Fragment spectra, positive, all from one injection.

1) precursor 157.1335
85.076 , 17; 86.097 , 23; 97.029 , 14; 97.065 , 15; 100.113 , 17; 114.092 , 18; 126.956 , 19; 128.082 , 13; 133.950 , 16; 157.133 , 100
Best ion formula, uncertain: C8H17N2O+. Retention 30 s.
Peak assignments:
- 85.076 = C4H9N2+
- 86.097 = C5H12N+
- 97.065 = C6H9O+
- 100.113 = C6H14N+
- 114.092 = C6H12NO+
- 157.133 = C8H17N2O+ precursor

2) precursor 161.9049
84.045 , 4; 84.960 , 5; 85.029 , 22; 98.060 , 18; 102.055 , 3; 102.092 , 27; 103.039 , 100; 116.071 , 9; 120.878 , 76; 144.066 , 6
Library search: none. No confident formula. Retention 37 s.

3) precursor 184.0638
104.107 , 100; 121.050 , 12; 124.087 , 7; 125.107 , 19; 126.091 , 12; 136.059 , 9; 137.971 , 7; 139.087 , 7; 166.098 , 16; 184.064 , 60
Best ion formula, uncertain: C5H14NO4S+. Likely class: Organic sulfuric acids and derivatives. Retention 38 s.
Structure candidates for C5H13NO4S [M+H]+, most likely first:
- choline sulfate, C[N+](C)(C)CCOS(=O)(=O)[O-]: 46%
- 2-(ethylamino)propyl hydrogen sulfate, CCNC(C)COS(=O)(=O)O: 4%
- something else: 50%
Peak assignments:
- 104.107 = C5H14NO+
- 121.050 = C4H9O4+
- 184.064 = C5H14NO4S+ precursor

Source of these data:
Source given for the study: environmental samples
Acquired on: Q Exactive
Study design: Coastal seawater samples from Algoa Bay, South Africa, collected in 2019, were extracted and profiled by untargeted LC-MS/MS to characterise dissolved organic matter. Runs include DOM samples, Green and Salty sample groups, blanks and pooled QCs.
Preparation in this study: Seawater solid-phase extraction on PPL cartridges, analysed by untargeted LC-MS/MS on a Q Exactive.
Material: coastal sea water DOM
Extract: PPL solid-phase extraction
Dataset: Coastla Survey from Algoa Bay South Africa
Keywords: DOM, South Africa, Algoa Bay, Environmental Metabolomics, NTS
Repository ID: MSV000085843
